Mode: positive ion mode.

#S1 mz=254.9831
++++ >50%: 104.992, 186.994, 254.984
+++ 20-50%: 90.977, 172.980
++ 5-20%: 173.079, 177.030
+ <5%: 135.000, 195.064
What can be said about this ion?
Probably not a sample metabolite as such: salt cluster ion, C5H7O6Na4+. tR 23 s.

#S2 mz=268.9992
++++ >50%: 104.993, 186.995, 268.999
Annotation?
Probably not a sample metabolite as such: salt cluster ion, C6H9O6Na4+. tR 23 s.

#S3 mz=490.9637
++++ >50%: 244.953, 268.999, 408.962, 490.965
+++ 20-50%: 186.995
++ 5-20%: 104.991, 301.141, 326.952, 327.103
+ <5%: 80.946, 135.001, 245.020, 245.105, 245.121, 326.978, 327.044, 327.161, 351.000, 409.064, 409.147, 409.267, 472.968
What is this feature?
Probably not a sample metabolite as such: salt cluster ion, C10H15O10ClNa7+. tR 24 s.

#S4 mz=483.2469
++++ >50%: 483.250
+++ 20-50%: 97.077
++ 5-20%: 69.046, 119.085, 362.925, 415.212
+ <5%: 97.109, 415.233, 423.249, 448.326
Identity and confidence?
By mass alone: 119.085 C9H11+, 97.077 C5H9N2+. tR 35 s.

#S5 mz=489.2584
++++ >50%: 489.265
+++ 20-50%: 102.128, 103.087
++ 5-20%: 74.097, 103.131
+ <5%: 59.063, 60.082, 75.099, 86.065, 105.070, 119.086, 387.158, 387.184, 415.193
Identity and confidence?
By mass alone: 119.086 C9H11+, 103.087 C4H11N2O+, 102.128 C6H16N+, 74.097 C4H12N+. Formula candidates: C26H37N2O7+ (score 0.15, explains 69%). tR 35 s.

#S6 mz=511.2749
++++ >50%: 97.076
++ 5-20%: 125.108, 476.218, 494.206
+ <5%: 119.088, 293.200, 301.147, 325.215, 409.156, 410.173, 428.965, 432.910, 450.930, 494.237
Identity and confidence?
By mass alone: 125.108 C7H13N2+, 97.076 C5H9N2+. tR 42 s.

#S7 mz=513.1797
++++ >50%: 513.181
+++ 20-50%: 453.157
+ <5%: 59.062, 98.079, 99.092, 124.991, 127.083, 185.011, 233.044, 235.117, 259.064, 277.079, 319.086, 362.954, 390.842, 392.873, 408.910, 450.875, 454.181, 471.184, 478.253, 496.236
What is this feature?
Losses from the precursor: C2H4O2 to 453.157. By mass alone: 99.092 C5H11N2+. tR 45 s.

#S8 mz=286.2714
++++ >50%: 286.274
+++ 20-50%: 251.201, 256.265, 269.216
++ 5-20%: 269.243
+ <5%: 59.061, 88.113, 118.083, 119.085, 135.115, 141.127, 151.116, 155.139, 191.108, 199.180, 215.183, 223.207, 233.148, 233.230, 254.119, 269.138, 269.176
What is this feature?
By mass alone: 59.061 C2H7N2+. tR 46 s.

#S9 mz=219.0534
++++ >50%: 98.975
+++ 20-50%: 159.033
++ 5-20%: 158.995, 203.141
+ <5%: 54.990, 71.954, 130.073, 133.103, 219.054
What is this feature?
Reads as metal adduct ion. tR 59 s.

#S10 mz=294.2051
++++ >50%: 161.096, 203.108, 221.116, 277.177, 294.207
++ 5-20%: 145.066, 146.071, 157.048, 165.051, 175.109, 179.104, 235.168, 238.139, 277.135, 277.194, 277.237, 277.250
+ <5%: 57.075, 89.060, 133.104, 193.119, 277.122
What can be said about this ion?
Formula candidates: C17H28NO3+ (score 0.84, explains 39%). If C17H28NO3+: peaks explained: 235.168 C15H23O2+, 221.116 C13H17O3+, 161.096 C11H13O+, 145.066 C10H9O+. tR 59 s.

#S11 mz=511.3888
++++ >50%: 184.073 [C5H15NO4P+], 493.349
+++ 20-50%: 104.108 [C5H14NO+], 185.076
++ 5-20%: 105.110, 125.000 [C2H6O4P+], 328.293, 509.732
+ <5%: 86.098 [C5H12N+], 166.062, 258.111, 327.289, 434.276
What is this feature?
Likely formula C25H52NO6P ([M+NH4]+, ion C25H56N2O6P+). tR 116 s.

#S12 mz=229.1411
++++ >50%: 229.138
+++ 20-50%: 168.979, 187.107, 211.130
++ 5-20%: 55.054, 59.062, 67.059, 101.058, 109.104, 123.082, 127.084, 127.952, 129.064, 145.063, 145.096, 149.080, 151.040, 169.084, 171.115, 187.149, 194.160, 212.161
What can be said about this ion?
Losses from the precursor: H2O to 211.130. tR 139 s.

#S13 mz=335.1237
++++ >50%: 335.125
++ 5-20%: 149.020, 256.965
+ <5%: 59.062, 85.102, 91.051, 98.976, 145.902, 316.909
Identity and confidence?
Tentative composition C19H20NaO4+. tR 145 s.

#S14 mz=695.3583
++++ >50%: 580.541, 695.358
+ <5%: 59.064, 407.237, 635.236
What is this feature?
Tentative composition C35H57N2O8P2+. Another ion of the same compound would help confirm this. tR 164 s.

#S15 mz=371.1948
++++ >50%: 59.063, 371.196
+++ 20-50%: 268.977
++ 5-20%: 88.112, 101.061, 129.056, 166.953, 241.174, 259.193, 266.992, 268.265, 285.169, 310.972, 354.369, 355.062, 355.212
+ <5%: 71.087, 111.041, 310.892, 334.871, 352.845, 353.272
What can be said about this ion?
By mass alone: 101.061 C5H9O2+, 88.112 C5H14N+. tR 170 s.

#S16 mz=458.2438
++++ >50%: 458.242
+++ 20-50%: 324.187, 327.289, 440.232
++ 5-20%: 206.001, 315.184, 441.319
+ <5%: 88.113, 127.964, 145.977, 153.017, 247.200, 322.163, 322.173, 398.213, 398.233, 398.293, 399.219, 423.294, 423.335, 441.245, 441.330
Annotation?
Losses from the precursor: H2O to 440.232. By mass alone: 88.113 C5H14N+. tR 194 s.

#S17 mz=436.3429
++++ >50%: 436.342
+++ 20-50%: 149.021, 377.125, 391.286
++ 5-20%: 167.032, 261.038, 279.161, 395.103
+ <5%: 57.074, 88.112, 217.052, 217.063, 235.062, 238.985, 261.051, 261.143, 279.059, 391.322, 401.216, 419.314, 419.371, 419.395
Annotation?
The ion is C26H46NO4+. A better scan would help confirm this. tR 197 s.

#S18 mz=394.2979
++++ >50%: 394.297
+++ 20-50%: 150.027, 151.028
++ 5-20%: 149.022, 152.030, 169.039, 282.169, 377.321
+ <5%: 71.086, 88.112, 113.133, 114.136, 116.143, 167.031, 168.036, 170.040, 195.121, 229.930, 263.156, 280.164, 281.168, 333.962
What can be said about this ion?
By mass alone: 116.143 C7H18N+, 71.086 C5H11+. tR 215 s.

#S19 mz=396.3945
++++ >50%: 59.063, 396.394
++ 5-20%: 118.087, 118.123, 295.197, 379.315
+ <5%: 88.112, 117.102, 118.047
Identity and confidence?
By mass alone: 118.123 C6H16NO+, 118.087 C5H12NO2+. tR 242 s.

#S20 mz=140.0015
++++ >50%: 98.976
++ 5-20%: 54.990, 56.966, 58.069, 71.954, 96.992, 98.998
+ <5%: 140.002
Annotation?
Reads as inorganic or metal-containing ion. tR 245 s.

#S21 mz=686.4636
++++ >50%: 391.281 [C24H39O4+]
+++ 20-50%: 149.023 [C8H5O3+], 279.158 [C16H23O4+]
++ 5-20%: 167.033 [C8H7O4+], 205.085 [C12H13O3+], 686.460 [precursor]
+ <5%: 261.148, 408.307
Annotation?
Tentative composition C40H64NO8+. Another ion of the same compound would help confirm this. tR 247 s.

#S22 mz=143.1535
++++ >50%: 143.153 [precursor]
++ 5-20%: 59.061 [C2H7N2+ loss of C6H12], 84.083, 101.107 [C5H13N2+ loss of C3H6], 102.093
+ <5%: 60.045, 60.050, 71.050, 79.057, 83.000, 96.082, 125.113
Which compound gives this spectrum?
Likely formula C8H18N2 ([M+H]+, ion C8H19N2+). Class: Organonitrogen compounds. tR 258 s.
Ranked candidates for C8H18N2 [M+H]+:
- N,N'-di(propan-2-yl)ethene-1,2-diamine, CC(C)NC=CNC(C)C, p=6%
- N,N'-di(propan-2-yl)ethanimidamide, CC(=NC(C)C)NC(C)C, p=6%
- none of these, p=88%

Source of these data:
Species: Homo sapiens
Sample metadata: run type: standard; material: lipid standards; method: reversed-phase LC-MS positive mode QTOF
Title: Metabolomics Workbench ST000743 - GNPS - Metabolomics of bariatric weight loss
Keywords: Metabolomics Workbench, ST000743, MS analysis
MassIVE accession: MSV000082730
